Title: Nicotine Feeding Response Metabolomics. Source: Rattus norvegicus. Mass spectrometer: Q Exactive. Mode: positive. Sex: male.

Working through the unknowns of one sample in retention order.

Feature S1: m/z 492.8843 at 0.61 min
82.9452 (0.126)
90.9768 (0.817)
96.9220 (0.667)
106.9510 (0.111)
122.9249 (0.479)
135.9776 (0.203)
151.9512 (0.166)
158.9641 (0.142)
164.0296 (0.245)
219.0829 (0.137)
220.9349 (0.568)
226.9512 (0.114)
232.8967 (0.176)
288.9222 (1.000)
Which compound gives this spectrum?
Likely inorganic or metal-containing ion.

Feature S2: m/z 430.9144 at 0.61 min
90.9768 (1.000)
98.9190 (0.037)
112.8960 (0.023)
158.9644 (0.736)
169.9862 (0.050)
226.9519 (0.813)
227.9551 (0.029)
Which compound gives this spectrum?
Likely salt cluster ion: C6H6O12Na7+.

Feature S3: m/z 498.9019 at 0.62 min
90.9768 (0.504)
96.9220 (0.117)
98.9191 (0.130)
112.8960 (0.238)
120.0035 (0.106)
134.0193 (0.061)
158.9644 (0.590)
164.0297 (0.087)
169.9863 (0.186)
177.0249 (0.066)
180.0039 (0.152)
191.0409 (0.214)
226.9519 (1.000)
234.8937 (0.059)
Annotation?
Likely inorganic or metal-containing ion.

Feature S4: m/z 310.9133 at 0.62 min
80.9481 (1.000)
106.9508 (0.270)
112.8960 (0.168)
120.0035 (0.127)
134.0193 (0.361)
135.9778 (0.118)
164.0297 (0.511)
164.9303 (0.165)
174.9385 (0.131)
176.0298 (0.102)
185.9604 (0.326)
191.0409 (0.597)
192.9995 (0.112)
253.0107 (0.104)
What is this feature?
Likely inorganic or metal-containing ion. This scan alone may not settle the call.

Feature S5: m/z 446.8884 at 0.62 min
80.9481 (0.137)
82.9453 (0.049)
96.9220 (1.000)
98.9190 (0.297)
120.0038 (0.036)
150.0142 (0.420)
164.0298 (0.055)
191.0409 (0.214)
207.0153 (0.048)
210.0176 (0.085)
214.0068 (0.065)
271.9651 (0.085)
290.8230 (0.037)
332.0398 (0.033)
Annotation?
Likely inorganic or metal-containing ion.

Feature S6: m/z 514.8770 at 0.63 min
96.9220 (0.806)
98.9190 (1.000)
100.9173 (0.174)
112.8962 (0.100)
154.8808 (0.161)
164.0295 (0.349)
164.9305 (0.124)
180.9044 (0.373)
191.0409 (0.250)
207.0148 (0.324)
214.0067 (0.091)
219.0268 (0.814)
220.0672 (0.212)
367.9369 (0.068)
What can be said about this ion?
Likely inorganic or metal-containing ion.

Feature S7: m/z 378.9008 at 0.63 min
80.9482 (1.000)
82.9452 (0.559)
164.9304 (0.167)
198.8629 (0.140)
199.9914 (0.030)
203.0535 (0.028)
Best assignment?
Likely inorganic or metal-containing ion.

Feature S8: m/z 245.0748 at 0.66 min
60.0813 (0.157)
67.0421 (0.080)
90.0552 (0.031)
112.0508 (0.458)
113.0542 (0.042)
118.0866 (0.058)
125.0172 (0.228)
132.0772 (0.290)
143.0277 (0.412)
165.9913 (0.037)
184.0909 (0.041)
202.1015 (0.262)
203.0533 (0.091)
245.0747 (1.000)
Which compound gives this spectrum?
Ion formula C7H14N2NaO6+; adduct and structure open. Another ion of the same compound would help confirm this.
